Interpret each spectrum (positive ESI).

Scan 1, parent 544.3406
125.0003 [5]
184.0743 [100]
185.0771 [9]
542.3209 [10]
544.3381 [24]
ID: Tentatively the lipid LPC 20:4 (C28H50NO7P, [M+H]+). Estimated probability 0.52. Retention time: 451 s.

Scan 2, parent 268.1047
119.0344 [5]
136.0619 [100] (C5H6N5+ protonated adenine)
137.0453 [36] (C5H5N4O+)
268.1033 [33] (C10H14N5O4+ (precursor))
ID: Likely Adenosine, Nc1ncnc2c1ncn2C1OC(CO)C(O)C1O (C10H13N5O4, [M+H]+). Class: Purine nucleosides. Estimated probability 0.84. Retention time: 34 s.
Chance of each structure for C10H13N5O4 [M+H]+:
Adenosine, Nc1ncnc2c1ncn2C1OC(CO)C(O)C1O, p=0.84
none of these, p=0.16

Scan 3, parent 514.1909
159.0446 [5] (C10H7O2+)
195.0657 [7] (C10H11O4+)
207.0651 [100] (C11H11O4+)
208.0687 [16]
223.0581 [4]
275.1293 [12] (C16H19O4+)
303.1226 [51] (C17H19O5+)
304.1249 [15]
321.1311 [35] (C17H21O6+)
322.1376 [12]
ID: Likely mycophenolic acid acyl glucuronide, COc1c(C)c2c(c(O)c1CC=C(C)CCC(=O)OC1OC(C(=O)O)C(O)C(O)C1O)C(=O)OC2 or a close isomer (C23H28O12, [M+NH4]+). Class: Organooxygen compounds. Estimated probability 0.70. Retention time: 286 s.
Chance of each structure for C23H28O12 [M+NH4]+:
mycophenolic acid acyl glucuronide, COc1c(C)c2c(c(O)c1CC=C(C)CCC(=O)OC1OC(C(=O)O)C(O)C(O)C1O)C(=O)OC2, p=0.70
mycophenolic acid glucuronide, COc1c(C)c2c(c(OC3OC(C(=O)O)C(O)C(O)C3O)c1CC=C(C)CCC(=O)O)C(=O)OC2, p=0.14
none of these, p=0.16

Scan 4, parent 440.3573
117.0903 [9] (C6H13O2+)
133.0875 [10]
177.1117 [10] (C8H17O4+)
185.1832 [8]
229.2185 [6]
273.2444 [11]
283.1739 [23] (C12H27O7+)
284.1759 [7]
335.2724 [8]
397.2732 [11]
398.2724 [8]
422.3005 [10]
423.3315 [100] (C22H47O7+ loss of NH3)
424.3339 [52]
440.3564 [18] (C22H50NO7+ (precursor))
ID: C22H50NO7+; most likely C22H46O7 as [M+NH4]+. No structure assigned. Class: Organooxygen compounds. This scan alone may not settle the call. Estimated probability 0.91. Retention time: 477 s.
Chance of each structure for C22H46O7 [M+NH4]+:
CCCCCCCCCCOCCOCCOCCOCCOCCOCCO, p=0.48
CCCCCC(CCC)COCCOCCOCCOCCOCCOCCO, p=0.04
CCCCCCCC(C)COCCOCCOCCOCCOCCOCCO, p=0.03
CC(C)CCCCCCCOCCOCCOCCOCCOCCOCCO, p=0.03
none of these, p=0.42

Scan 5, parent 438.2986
155.0122 [8]
177.1075 [3]
229.2165 [3] (C14H29O2+)
266.2841 [40] (C18H36N+)
267.2850 [4]
283.1786 [3]
284.2937 [17] (C18H38NO+)
285.2979 [9]
395.2528 [5] (C19H40O6P+ loss of C2H5N)
396.2535 [3] (C18H39NO6P+ loss of C3H6)
420.2863 [13] (C21H43NO5P+ loss of H2O)
421.2874 [4]
423.3359 [9]
424.3377 [5]
438.2973 [100] (C21H45NO6P+ (precursor))
ID: Probably LPE O-16:1, C21H44NO6P, as [M+H]+. Estimated probability 0.80. Retention time: 481 s.

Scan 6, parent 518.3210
95.0849 [2] (C7H11+)
104.1070 [4] (C5H14NO+)
109.0993 [2]
146.9811 [18]
147.9835 [2]
184.0728 [16]
313.2727 [15] (C19H37O3+)
314.2779 [8]
315.2839 [2]
459.2491 [28] (C21H41NaO7P+ loss of C3H9N)
460.2473 [5] (C20H40NNaO7P+ loss of C4H10)
461.2574 [2]
502.3252 [2]
518.3214 [100] (C24H50NNaO7P+ (precursor))
ID: Tentatively the lipid LPC 16:0 (C24H50NO7P, [M+Na]+). Estimated probability 0.69. Retention time: 463 s.

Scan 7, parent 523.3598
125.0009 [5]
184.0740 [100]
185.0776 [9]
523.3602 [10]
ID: Ion formula C26H53NO7P+; adduct and structure open. Class: Glycerophospholipids. What was isolated is the M+1 isotope of that ion. Estimated probability 0.97. Retention time: 476 s.

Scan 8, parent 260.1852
144.1034 [3] (C7H14NO2+)
201.1124 [13] (C10H17O4+ loss of C3H9N)
202.1147 [4]
235.1737 [3]
260.1859 [100] (C13H26NO4+ (precursor))
ID: Tentative composition C13H26NO4+. Estimated probability 0.61. Retention time: 241 s.

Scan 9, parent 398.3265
133.0858 [11]
144.1033 [3] (C7H14NO2+)
177.1102 [5]
185.1923 [7]
195.1272 [4]
229.2139 [5]
239.1474 [14]
339.2546 [3] (C20H35O4+ loss of C3H9N)
379.3051 [46]
380.3070 [9]
381.3099 [6]
398.3253 [100] (C23H44NO4+ (precursor))
ID: Ion formula C23H44NO4+; adduct and structure open. Class: Fatty Acyls. This scan alone may not settle the call. Estimated probability 0.91. Retention time: 480 s.

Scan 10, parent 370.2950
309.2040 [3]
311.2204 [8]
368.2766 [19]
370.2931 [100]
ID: Ion formula C21H40NO4+; adduct and structure open. This scan alone may not settle the call. Retention time: 429 s.

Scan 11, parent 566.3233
145.1010 [6] (C11H13+)
146.9810 [39]
184.0743 [18]
203.1814 [6] (C15H23+)
361.2747 [10]
507.2454 [28] (C25H41NaO7P+ loss of C3H9N)
508.2473 [5]
509.2478 [5]
566.3210 [100] (C28H50NNaO7P+ (precursor))
ID: C28H50NNaO7P+; most likely C28H50NO7P as [M+Na]+. No structure assigned. Class: Glycerophospholipids. Estimated probability 0.91. Retention time: 452 s.

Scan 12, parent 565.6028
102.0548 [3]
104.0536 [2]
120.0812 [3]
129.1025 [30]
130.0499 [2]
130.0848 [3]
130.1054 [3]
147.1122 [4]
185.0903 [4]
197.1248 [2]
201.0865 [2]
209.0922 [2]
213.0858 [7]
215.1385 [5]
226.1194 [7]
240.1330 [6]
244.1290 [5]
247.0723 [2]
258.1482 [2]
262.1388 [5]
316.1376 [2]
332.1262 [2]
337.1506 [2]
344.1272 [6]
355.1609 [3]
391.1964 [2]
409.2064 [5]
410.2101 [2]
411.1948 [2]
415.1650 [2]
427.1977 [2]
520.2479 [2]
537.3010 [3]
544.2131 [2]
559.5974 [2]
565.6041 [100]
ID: No confident formula. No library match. Retention time: 240 s.

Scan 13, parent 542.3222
104.1074 [26] (C5H14NO+)
105.1122 [3]
121.1016 [3] (C9H13+)
125.0000 [7]
146.9817 [15]
166.0631 [4]
184.0733 [68]
185.0779 [5]
337.2744 [6]
483.2469 [32] (C23H41NaO7P+ loss of C3H9N)
484.2535 [8]
526.3268 [7]
527.3276 [3]
542.3229 [100] (C26H50NNaO7P+ (precursor))
ID: Tentative composition C26H50NNaO7P+. Class: Glycerophospholipids. Estimated probability 0.87. Retention time: 457 s.

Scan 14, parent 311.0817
92.0481 [4] (C6H6N+ (*c1ccc(N)cc1))
108.0448 [19] (C6H6NO+)
109.0466 [3]
126.0674 [2]
141.0521 [3]
154.0607 [5] (C6H8N3O2+ (*Nc1cc(OC)nc(OC)n1))
155.0663 [3]
156.0112 [21] (C6H6NO2S+ (*S(=O)(=O)c1ccc(N)cc1))
156.0772 [45] (C6H10N3O2+ (*Nc1cc(OC)nc(OC)n1))
157.0819 [7]
173.0568 [6] (C6H9N2O4+)
174.0603 [2]
218.0215 [4]
230.0803 [3]
245.1027 [7] (C12H13N4O2+ loss of H2O2S)
311.0810 [100] (C12H15N4O4S+ (precursor))
ID: Likely Sulfadimethoxine, COc1cc(NS(=O)(=O)c2ccc(N)cc2)nc(OC)n1 (C12H14N4O4S, [M+H]+). Class: Benzene and substituted derivatives. Estimated probability 0.78. Retention time: 293 s.
Chance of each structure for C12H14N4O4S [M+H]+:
Sulfadimethoxine, COc1cc(NS(=O)(=O)c2ccc(N)cc2)nc(OC)n1, p=0.78
sulphamoprine, COc1cc(OC)nc(NS(=O)(=O)c2ccc(N)cc2)n1, p=0.09
Sulfadoxine, COc1ncnc(NS(=O)(=O)c2ccc(N)cc2)c1OC, p=0.05
none of these, p=0.08

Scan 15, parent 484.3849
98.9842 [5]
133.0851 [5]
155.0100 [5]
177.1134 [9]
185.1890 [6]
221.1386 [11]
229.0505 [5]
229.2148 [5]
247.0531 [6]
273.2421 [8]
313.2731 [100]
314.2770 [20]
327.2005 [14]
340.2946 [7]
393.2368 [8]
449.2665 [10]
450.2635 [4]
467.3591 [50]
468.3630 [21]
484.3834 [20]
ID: Ion formula C24H54NO8+; adduct and structure open. This scan alone may not settle the call. Retention time: 478 s.

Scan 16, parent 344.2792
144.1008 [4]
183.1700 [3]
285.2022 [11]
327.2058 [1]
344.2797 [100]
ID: Tentative composition C19H38NO4+. This scan alone may not settle the call. Retention time: 410 s.

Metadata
Sample origin: Homo sapiens
MS platform: maXis
This injection: material: lung tissue; clinical group: cystic fibrosis; extract: ethyl acetate:methanol:water 2:2:1
Data set: Cystic Fibrosis Human lung tissue
